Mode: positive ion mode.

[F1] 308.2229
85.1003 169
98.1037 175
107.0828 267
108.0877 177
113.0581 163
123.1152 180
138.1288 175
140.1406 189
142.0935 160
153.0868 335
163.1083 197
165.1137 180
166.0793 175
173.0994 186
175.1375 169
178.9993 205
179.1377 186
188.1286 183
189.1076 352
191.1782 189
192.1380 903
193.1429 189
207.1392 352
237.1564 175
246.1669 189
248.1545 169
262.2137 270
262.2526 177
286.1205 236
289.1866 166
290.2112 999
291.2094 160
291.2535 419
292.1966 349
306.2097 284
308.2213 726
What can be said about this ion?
Ion C18H30NO3+, likely [M+H]+ of C18H29NO3; structure open. RT 5.8 min.

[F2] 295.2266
79.0536 39
93.0703 91 C7H9+
95.0477 105
95.0840 57
99.0815 113
105.0706 50 C8H9+
107.0847 114 C8H11+
109.1036 86
111.0810 42 C7H11O+
113.0958 37
121.1001 50
123.1137 84
125.0983 55
126.0985 38
135.1176 56 C10H15+
141.1311 42
147.1208 59
149.1304 63
151.1110 161 C10H15O+
161.0958 49 C11H13O+
161.1327 110 C12H17+
163.1113 39
163.1496 68
165.1426 38
173.1460 40
179.1426 86 C12H19O+
193.1562 58
231.2092 128 C17H27+
241.1994 44
249.2258 65
259.2060 85 C18H27O+
261.2237 45
277.2157 999 C18H29O2+
278.2186 400
279.2271 97
295.2265 118 precursor
Best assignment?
Ion formula C18H31O3+; adduct and structure open. A better scan would help confirm this. RT 6.2 min.

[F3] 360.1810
105.0333 190 C7H5O+
163.0758 999 C10H11O2+
164.0789 107
Annotation?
Tentatively Di(propylene glycol) dibenzoate, CC(COCC(C)OC(=O)c1ccccc1)OC(=O)c1ccccc1 (C20H22O5, [M+NH4]+). Likely class: Benzene and substituted derivatives. RT 6.1 min.
Possible structures for C20H22O5 [M+NH4]+ (probability): 63% Di(propylene glycol) dibenzoate, CC(COCC(C)OC(=O)c1ccccc1)OC(=O)c1ccccc1; 14% 2-(2-benzoyloxypropoxy)propyl benzoate, CC(COC(=O)c1ccccc1)OCC(C)OC(=O)c1ccccc1; 6% 2-(1-benzoyloxypropan-2-yloxy)propyl benzoate, CC(COC(=O)c1ccccc1)OC(C)COC(=O)c1ccccc1; 4% 3-(3-benzoyloxypropoxy)propyl benzoate, O=C(OCCCOCCCOC(=O)c1ccccc1)c1ccccc1; 13% something else

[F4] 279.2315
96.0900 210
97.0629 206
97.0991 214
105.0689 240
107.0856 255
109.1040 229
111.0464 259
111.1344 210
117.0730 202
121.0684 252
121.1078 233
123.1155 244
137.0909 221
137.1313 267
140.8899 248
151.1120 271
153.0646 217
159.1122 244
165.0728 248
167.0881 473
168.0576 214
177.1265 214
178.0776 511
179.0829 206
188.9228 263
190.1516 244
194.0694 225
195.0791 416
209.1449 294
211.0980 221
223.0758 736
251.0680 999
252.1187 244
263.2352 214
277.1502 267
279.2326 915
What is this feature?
Ion formula probably C18H31O2+. A better scan would help confirm this. Much of the strong signal is not assigned to this ion. RT 5.9 min.

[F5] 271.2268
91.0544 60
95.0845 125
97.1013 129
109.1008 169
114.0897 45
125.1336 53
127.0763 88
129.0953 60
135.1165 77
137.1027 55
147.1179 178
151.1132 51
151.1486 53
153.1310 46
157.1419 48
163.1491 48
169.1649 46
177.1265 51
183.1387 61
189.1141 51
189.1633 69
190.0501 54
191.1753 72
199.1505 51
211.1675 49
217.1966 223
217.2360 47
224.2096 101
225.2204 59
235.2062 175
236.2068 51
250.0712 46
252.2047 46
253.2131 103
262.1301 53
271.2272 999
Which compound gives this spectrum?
Ion formula C16H31O3+; adduct and structure open. RT 5.9 min.

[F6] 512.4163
85.1004 116 C6H13+
89.0591 203 C4H9O2+
111.1175 45 C8H15+
117.0923 44
121.0649 120 C8H9O+
131.0704 50 C6H11O3+
133.0858 569 C6H13O3+
134.0901 47
135.0807 54 C9H11O+
147.0793 49
149.0952 40 C10H13O+
155.1011 57
165.0907 102 C10H13O2+
169.1952 62 C12H25+
177.1131 243 C8H17O4+
199.1293 55
210.1259 42
213.2228 54
221.1380 160 C10H21O5+
227.1329 56
243.1501 96
247.2084 93
257.2414 50
265.1585 48
283.1759 47 C12H27O7+
291.2353 56
301.2715 49
327.2021 104 C14H31O8+
335.2540 46
363.3017 42
493.3471 51
495.3880 930 C26H55O8+
496.3914 157
497.3938 85
510.3528 50
512.4171 999 precursor
Annotation?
[M+NH4]+ of C26H54O8; a weak lead is Dodecylheptaglycol, CCCCCCCCCCCCOCCOCCOCCOCCOCCOCCOCCO or something close to it. RT 6.4 min.
Possible structures for C26H54O8 [M+NH4]+ (probability): 65% Dodecylheptaglycol, CCCCCCCCCCCCOCCOCCOCCOCCOCCOCCOCCO; 35% something else

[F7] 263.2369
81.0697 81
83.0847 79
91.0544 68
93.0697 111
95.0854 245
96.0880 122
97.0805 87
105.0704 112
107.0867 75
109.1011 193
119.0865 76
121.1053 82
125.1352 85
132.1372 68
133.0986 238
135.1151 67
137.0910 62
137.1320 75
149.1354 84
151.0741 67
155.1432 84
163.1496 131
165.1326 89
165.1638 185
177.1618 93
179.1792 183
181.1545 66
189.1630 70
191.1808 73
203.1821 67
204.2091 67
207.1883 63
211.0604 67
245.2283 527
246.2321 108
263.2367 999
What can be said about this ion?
Ion formula C18H31O+; adduct and structure open. RT 6.3 min.

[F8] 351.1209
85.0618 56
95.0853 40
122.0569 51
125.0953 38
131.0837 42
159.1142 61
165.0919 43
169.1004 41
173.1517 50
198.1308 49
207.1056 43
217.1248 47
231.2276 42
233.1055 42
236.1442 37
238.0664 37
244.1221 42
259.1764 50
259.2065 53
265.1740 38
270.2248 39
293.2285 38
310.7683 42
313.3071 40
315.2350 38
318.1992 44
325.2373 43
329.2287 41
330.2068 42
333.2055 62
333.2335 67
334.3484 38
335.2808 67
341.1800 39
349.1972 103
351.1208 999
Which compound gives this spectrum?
Ion formula C19H20NaO5+; adduct and structure open. Another ion of the same compound would help confirm this. RT 5.8 min.

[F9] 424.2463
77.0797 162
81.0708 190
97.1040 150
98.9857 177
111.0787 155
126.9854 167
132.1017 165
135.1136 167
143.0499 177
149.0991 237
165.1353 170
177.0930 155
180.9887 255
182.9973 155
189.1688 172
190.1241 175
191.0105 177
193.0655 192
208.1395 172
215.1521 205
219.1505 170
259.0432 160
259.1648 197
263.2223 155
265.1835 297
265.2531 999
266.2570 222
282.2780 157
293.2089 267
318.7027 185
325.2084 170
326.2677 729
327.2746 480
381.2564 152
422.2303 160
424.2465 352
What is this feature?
Ion formula probably C19H39NO7P+. A better scan would help confirm this. RT 6.0 min.

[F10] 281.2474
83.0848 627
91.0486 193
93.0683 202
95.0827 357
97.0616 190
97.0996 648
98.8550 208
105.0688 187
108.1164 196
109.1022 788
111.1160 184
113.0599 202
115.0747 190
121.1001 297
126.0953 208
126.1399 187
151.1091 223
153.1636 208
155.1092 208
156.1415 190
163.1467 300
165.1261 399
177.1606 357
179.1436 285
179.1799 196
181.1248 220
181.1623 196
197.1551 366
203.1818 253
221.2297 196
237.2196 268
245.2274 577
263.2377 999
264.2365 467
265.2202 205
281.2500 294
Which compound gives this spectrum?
Ion formula C18H33O2+; adduct and structure open. A better scan would help confirm this. RT 6.2 min.

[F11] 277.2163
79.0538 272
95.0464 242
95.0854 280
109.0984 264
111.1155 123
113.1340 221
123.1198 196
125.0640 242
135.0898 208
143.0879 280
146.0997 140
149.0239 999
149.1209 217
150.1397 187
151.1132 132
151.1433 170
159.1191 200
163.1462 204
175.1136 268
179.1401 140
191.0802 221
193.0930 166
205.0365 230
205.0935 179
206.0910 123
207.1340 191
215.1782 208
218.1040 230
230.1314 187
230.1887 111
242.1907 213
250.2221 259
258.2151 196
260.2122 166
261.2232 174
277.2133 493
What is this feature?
Ion formula probably C18H29O2+. Much of the strong signal is not assigned to this ion. RT 6.3 min.

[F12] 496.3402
90.0632 59
106.0391 68
107.0897 62
111.0807 87 C7H11O+
125.0930 102
127.1491 71 C9H19+
147.0793 61
149.0566 60
163.0737 101
167.1056 93
171.1018 97 C9H15O3+
184.0736 999 C5H15NO4P+
186.1490 61 C10H20NO2+
201.1698 59
203.1482 61
209.1199 61
226.1102 63
237.1502 59
244.1717 59
258.1802 59
267.1602 69 C15H23O4+
309.2423 101
324.2127 74
325.1691 59
336.2193 76
348.1080 66
362.1287 91
395.3140 63 C24H43O4+
425.3409 78 C22H50O5P+
441.3029 77
443.3300 73
463.2954 75
479.3309 100
481.3814 59
487.8133 66
496.3388 393 precursor
Annotation?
Ion formula probably C24H51NO7P+. RT 6.0 min.

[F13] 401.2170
89.0584 74
97.0314 73
102.0848 66
111.8983 86
123.0059 275
133.0867 78 C6H13O3+
141.0184 252 C6H5O4+
156.1241 85
159.0278 211 C6H7O5+
163.0768 160
164.1886 73
169.0141 518 C7H5O5+
175.0766 72
179.1080 65
187.0222 999
188.0276 114
188.0982 68
197.0059 131
197.0790 69
215.0185 838 C8H7O7+
216.0267 121 C8H8O7+•
225.0772 143 C11H13O5+
226.0841 70
232.1257 84
233.0643 80 C9H13O7+
243.0862 140 C11H15O6+
244.0917 114
270.1425 72
271.0812 419 C12H15O7+
299.1454 171
300.1468 102
318.1843 69
383.2912 99
399.2458 75
399.2755 87
401.2120 83
Best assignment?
Ion formula probably C20H33O8+. A better scan would help confirm this. RT 6.4 min.

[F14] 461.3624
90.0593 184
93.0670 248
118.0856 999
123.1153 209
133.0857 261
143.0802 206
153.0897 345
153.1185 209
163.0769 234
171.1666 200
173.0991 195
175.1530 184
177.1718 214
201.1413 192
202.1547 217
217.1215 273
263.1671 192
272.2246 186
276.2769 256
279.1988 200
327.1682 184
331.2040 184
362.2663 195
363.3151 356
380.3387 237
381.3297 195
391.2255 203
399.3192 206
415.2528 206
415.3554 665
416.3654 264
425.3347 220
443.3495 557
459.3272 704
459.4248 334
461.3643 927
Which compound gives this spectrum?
Ion formula probably C29H49O4+. Much of the strong signal is not assigned to this ion. RT 6.3 min.

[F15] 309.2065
91.0525 36
99.0776 31
107.0852 53 C8H11+
111.0813 36
125.0935 54
127.0773 40
127.1104 66
135.0827 99
149.0579 38
151.1133 30
153.0894 86
165.0917 255 C10H13O2+
165.1264 39
166.0951 72
171.1010 101 C9H15O3+
179.1067 177 C11H15O2+
179.1419 34
180.1078 31
191.1067 36
193.1236 245 C12H17O2+
245.1894 79 C17H25O+
247.2079 52
263.2004 55 C17H27O2+
273.1869 90
291.1966 999 C18H27O3+
291.2329 52
292.1996 124
293.2088 98
307.1488 39
307.2204 41
309.2033 151 precursor
Identity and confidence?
Tentatively the lipid FA 18:4;O2 (C18H28O4, [M+H]+). RT 5.9 min.

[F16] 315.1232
105.0329 74 C7H5O+
106.0859 108
149.0598 999 C9H9O2+
150.0632 123
Identity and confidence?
Likely Diethylene glycol dibenzoate, O=C(OCCOCCOC(=O)c1ccccc1)c1ccccc1 or a close isomer (C18H18O5, [M+H]+). RT 6.0 min.
Possible structures for C18H18O5 [M+H]+ (probability): 43% Diethylene glycol dibenzoate, O=C(OCCOCCOC(=O)c1ccccc1)c1ccccc1; 57% something else

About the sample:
Source: Homo sapiens
Instrument: maXis
Preparation in this study: Swabs of body sites and surfboard extracted; C18 reversed-phase LC-MS in positive mode on a maXis QTOF.
Material: skin swab: Eye
Method: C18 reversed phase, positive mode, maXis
Title: Surferbiome Ireland
Tags: surfer, american gut
